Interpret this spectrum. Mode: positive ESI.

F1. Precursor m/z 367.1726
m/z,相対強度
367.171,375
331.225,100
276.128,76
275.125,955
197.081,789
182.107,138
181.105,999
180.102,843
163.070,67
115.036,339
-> Tentative composition C17H28NaO7+. This spectrum alone may not be enough to confirm it. Estimated probability 0.70. Observed at 3.6 min.
Assigned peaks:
  367.171 precursor
  275.125 C14H20NaO4+
  197.081 C10H13O4+
  115.036 C3H8NaO3+

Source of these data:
Species: Homo sapiens
MS platform: Q Exactive
Sample: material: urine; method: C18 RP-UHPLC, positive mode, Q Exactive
Study: IIN - Seed Urine Data
